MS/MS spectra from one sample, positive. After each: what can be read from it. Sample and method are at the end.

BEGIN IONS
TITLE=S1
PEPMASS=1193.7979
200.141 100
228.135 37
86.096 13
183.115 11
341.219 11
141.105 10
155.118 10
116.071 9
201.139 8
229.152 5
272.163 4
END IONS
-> Small ions: 116.071 C5H10NO2+, 86.096 C5H12N+. It comes off at 5.4 min.

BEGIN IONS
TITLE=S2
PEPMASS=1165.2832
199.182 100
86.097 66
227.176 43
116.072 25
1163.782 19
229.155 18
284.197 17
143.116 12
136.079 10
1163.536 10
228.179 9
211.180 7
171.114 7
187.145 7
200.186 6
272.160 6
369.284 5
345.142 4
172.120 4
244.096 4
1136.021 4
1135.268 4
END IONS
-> Small ions: 116.072 C5H10NO2+, 86.097 C5H12N+. It comes off at 5.4 min.

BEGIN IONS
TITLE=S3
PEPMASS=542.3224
146.983 100 C2H5NaO4P+
337.275 82
483.250 66 C23H41NaO7P+ (loss of C3H9N)
542.323 27 C26H50NNaO7P+ precursor
338.277 23
484.249 17 C22H40NNaO7P+ (loss of C4H10)
359.255 8 C21H36NaO3+
485.250 6
164.996 5
95.087 4 C7H11+
104.108 4 C5H14NO+
86.097 4
339.283 4
123.117 3
147.987 3
109.102 3
97.105 2
133.104 2
263.238 2
END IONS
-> C26H50NNaO7P+; most likely C26H50NO7P as [M+Na]+. No structure assigned. It comes off at 6.7 min.

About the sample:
Sample origin: Solanum lycopersicum
Instrument: maXis
Preparation in this study: Ethanol-water (19:1) extraction of frozen solid tomato; C18 reverse-phase UHPLC on Bruker maXis Impact, positive ESI, MS and MS/MS.
Study design: Tomato samples from different sources (grocery store, farmer's market, home garden), product types (fresh, canned, sundried) and ripening days were profiled by untargeted LC-MS/MS for a food metabolomics class. The design allows comparison of storage time and product type.
Method: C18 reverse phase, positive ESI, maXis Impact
Setting: Home Garden
Organic: yes
Strain: cherry tomato
Extract: ethanol-water (19:1)
Treatment: fresh
Material: tomato fruit
Study: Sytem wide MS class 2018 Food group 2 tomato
Keywords: tomato, food, GFOP
